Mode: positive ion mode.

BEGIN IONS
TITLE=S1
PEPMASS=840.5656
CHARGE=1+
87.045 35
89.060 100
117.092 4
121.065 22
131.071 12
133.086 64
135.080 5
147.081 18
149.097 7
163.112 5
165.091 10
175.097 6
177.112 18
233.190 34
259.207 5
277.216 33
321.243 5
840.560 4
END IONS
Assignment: Fragments: 277.216 C18H29O2+, 233.190 C16H25O+, 133.086 C6H13O3+, 121.065 C8H9O+, 89.060 C4H9O2+, 87.045 C4H7O2+. Ion C42H82NO15+, likely [M+NH4]+ of C42H78O15; structure open. Estimated probability 0.73. tR 51 s.
Ranked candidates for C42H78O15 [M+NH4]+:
  Triton X-100.14, CC(C)(C)CC(C)(C)c1ccc(OCCOCCOCCOCCOCCOCCOCCOCCOCCOCCOCCOCCOCCOCCO)cc1 (30%)
  CCCCCCCCc1ccc(OCCOCCOCCOCCOCCOCCOCCOCCOCCOCCOCCOCCOCCOCCO)cc1 (15%)
  none of these (55%)

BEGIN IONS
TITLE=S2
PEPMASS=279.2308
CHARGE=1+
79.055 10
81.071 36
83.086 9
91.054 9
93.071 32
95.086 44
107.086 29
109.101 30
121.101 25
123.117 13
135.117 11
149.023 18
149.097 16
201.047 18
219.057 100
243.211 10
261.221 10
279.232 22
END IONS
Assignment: Mass differences fit H2O to 261.221, 2 H2O to 243.211. Fragment formulas: 95.086 C7H11+, 93.071 C7H9+, 81.071 C6H9+. Composition C18H31O2+; not identified further. Estimated probability 1.00. tR 52 s.

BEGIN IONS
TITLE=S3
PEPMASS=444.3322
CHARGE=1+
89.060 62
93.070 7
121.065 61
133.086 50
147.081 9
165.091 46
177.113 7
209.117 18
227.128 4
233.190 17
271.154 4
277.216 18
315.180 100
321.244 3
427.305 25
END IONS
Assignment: Main product ions: 427.305 C24H43O6+, 315.180 C16H27O6+, 165.091 C10H13O2+, 121.065 C8H9O+. [M+NH4]+ of C24H42O6, probably CC(C)(C)CC(C)(C)c1ccc(OCCOCCOCCOCCOCCO)cc1. Class: Benzene and substituted derivatives. Estimated probability 0.77. tR 54 s.
Ranked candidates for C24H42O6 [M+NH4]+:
  CC(C)(C)CC(C)(C)c1ccc(OCCOCCOCCOCCOCCO)cc1 (77%)
  none of these (23%)

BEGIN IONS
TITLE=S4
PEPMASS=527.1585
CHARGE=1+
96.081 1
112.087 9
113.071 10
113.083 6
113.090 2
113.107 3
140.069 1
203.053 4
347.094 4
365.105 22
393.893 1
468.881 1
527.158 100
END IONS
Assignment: Mass differences fit C6H10O5 to 365.105, C12H20O10 to 203.053. Peaks explained: 365.105 C12H22NaO11+, 203.053 C6H12NaO6+. Ion C18H32NaO16+, likely [M+Na]+ of C18H32O16; structure open. tR 44 s.

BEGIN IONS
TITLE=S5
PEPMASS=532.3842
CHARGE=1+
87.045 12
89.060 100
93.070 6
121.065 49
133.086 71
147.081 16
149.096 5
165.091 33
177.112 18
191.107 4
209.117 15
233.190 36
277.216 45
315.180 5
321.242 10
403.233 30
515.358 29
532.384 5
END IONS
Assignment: Mass differences fit NH3 to 515.358. Assigned ions: 515.358 C28H51O8+, 403.233 C20H35O8+, 277.216 C18H29O2+, 233.190 C16H25O+, 165.091 C10H13O2+, 121.065 C8H9O+. Tentatively CC(C)(C)CC(C)(C)c1ccc(OCCOCCOCCOCCOCCOCCOCCO)cc1 or a related isomer (C28H50O8, [M+NH4]+). Class: Benzene and substituted derivatives. Estimated probability 0.53. tR 52 s.
Ranked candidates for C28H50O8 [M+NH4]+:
  CC(C)(C)CC(C)(C)c1ccc(OCCOCCOCCOCCOCCOCCOCCO)cc1 (46%)
  none of these (54%)

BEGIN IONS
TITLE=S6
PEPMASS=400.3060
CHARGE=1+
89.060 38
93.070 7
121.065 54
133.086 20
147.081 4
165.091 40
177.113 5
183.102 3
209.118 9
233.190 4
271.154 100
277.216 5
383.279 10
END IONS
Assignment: Fragment formulas: 383.279 C22H39O5+, 271.154 C14H23O5+, 209.118 C12H17O3+, 165.091 C10H13O2+, 121.065 C8H9O+, 93.070 C7H9+. [M+NH4]+ of C22H38O5, probably Triton X-45(n=4), CC(C)(C)CC(C)(C)c1ccc(OCCOCCOCCOCCO)cc1. Class: Benzene and substituted derivatives. Estimated probability 0.79. tR 54 s.
Ranked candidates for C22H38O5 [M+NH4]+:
  Triton X-45(n=4), CC(C)(C)CC(C)(C)c1ccc(OCCOCCOCCOCCO)cc1 (79%)
  none of these (21%)

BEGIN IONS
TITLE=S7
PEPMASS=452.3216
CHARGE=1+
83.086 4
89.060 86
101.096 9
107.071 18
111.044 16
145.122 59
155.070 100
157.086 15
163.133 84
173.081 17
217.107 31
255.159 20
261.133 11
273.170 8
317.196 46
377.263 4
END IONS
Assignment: Main product ions: 155.070 C8H11O3+, 89.060 C4H9O2+. [M+NH4]+ of C22H42O8; probably Bis[2-(2-butoxyethoxy)ethyl] hexandioate, CCCCOCCOCCOC(=O)CCCCC(=O)OCCOCCOCCCC or a near isomer. Estimated probability 0.90. tR 47 s.
Ranked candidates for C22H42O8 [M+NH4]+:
  Bis[2-(2-butoxyethoxy)ethyl] hexandioate, CCCCOCCOCCOC(=O)CCCCC(=O)OCCOCCOCCCC (39%)
  none of these (61%)

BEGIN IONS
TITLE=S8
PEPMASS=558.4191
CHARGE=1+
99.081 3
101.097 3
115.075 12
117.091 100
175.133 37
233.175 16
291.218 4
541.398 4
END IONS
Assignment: Fragment formulas: 233.175 C12H25O4+, 175.133 C9H19O3+, 117.091 C6H13O2+. Tentatively PPG (9), CC(O)COC(C)COC(C)COC(C)COC(C)COC(C)COC(C)COC(C)COC(C)CO or a related isomer (C27H56O10, [M+NH4]+). Class: Organooxygen compounds. Estimated probability 0.66. tR 49 s.
Ranked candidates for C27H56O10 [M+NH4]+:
  PPG (9), CC(O)COC(C)COC(C)COC(C)COC(C)COC(C)COC(C)COC(C)COC(C)CO (34%)
  none of these (66%)

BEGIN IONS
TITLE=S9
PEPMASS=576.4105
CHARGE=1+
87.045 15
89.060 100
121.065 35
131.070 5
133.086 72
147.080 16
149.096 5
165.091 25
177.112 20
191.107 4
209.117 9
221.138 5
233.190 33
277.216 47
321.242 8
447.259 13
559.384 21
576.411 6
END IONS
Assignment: Mass differences fit NH3 to 559.384. Fragment formulas: 277.216 C18H29O2+, 233.190 C16H25O+, 165.091 C10H13O2+, 133.086 C6H13O3+, 121.065 C8H9O+, 89.060 C4H9O2+. Tentatively Anapoe-X-114, CC(C)(C)CC(C)(C)c1ccc(OCCOCCOCCOCCOCCOCCOCCOCCO)cc1 (C30H54O9, [M+NH4]+). Estimated probability 0.53. tR 52 s.
Ranked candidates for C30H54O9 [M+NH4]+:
  Anapoe-X-114, CC(C)(C)CC(C)(C)c1ccc(OCCOCCOCCOCCOCCOCCOCCOCCO)cc1 (53%)
  CCCCCCCCc1ccc(OCCOCCOCCOCCOCCOCCOCCOCCO)cc1 (11%)
  none of these (36%)

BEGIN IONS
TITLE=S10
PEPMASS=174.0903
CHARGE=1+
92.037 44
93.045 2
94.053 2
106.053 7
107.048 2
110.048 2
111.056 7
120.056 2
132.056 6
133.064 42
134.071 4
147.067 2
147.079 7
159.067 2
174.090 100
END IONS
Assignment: Mass differences fit HCN to 147.079. Low-mass fragments fit 134.071 C7H8N3+, 132.056 C7H6N3+. No confident formula. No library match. tR 53 s.

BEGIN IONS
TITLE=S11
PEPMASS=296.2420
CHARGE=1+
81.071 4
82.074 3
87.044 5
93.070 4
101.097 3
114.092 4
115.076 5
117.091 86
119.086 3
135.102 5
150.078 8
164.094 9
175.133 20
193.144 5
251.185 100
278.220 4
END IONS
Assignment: Mass differences fit C2H7N to 251.185. Fragment formulas: 251.185 C12H27O5+, 193.144 C9H21O4+, 117.091 C6H13O2+. Tentatively CCOCC(C)OCC(C)OCC(C)OCC(C)O (C14H30O5, [M+NH4]+). Class: Organooxygen compounds. Estimated probability 0.61. tR 44 s.
Ranked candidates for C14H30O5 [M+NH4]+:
  CCOCC(C)OCC(C)OCC(C)OCC(C)O (61%)
  2-[2-[2-(2-ethoxypropoxy)propoxy]propoxy]propan-1-ol, CCOC(C)COC(C)COC(C)COC(C)CO (6%)
  none of these (33%)

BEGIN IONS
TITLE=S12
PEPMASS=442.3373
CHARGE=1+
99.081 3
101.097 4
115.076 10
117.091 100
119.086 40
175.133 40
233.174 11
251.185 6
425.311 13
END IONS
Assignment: Mass differences fit NH3 to 425.311. Fragments: 119.086 C9H11+, 117.091 C6H13O2+. [M+NH4]+ of C21H44O8; probably PPG (7), CC(O)COC(C)COC(C)COC(C)COC(C)COC(C)COC(C)CO or a near isomer. Class: Organooxygen compounds. Estimated probability 0.85. tR 46 s.
Ranked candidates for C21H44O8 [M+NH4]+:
  PPG (7), CC(O)COC(C)COC(C)COC(C)COC(C)COC(C)COC(C)CO (37%)
  CC(O)COCC(C)OCC(C)OCC(C)OCC(C)OCC(C)OCC(C)O (4%)
  none of these (59%)

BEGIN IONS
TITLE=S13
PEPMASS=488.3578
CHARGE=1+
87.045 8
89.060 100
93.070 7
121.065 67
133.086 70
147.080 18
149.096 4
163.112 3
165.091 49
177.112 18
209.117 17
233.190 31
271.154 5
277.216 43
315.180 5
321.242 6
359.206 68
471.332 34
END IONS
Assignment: Mass differences fit NH3 to 471.332. Fragments: 359.206 C18H31O7+, 165.091 C10H13O2+, 121.065 C8H9O+. [M+NH4]+ of C26H46O7, probably CC(C)(C)CC(C)(C)c1ccc(OCCOCCOCCOCCOCCOCCO)cc1. Class: Benzene and substituted derivatives. Estimated probability 0.78. tR 52 s.
Ranked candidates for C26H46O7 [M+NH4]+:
  CC(C)(C)CC(C)(C)c1ccc(OCCOCCOCCOCCOCCOCCO)cc1 (78%)
  none of these (22%)

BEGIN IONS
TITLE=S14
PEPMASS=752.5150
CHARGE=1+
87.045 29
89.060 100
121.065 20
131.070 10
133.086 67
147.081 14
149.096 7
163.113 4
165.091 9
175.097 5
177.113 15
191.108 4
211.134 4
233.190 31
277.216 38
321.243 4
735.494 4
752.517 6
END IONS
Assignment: Assigned ions: 277.216 C18H29O2+, 133.086 C6H13O3+, 89.060 C4H9O2+. Tentatively CC(C)(C)CC(C)(C)c1ccc(OCCOCCOCCOCCOCCOCCOCCOCCOCCOCCOCCOCCO)cc1 (C38H70O13, [M+NH4]+). Class: Benzene and substituted derivatives. Estimated probability 0.59. tR 53 s.
Ranked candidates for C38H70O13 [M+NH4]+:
  CC(C)(C)CC(C)(C)c1ccc(OCCOCCOCCOCCOCCOCCOCCOCCOCCOCCOCCOCCO)cc1 (59%)
  CCCCCCCCc1ccc(OCCOCCOCCOCCOCCOCCOCCOCCOCCOCCOCCOCCO)cc1 (8%)
  none of these (33%)

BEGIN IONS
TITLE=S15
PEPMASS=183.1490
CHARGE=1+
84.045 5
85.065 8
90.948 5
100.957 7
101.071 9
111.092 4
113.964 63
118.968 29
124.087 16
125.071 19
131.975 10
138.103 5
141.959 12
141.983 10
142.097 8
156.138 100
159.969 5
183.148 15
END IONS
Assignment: Mass differences fit HCN to 156.138. Assigned ions: 156.138 C9H18NO+, 125.071 C6H9N2O+, 101.071 C4H9N2O+, 85.065 C5H9O+. Ion formula probably C10H19N2O+. tR 43 s.

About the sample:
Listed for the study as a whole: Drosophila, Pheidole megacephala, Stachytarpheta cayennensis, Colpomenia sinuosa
Mass spectrometer: Q Exactive
Preparation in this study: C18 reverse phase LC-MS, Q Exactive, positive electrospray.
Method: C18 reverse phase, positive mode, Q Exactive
Latitude and longitude as deposited: 21.63 N, 158.04 W
Extract: methanol-water (7:3)
Title: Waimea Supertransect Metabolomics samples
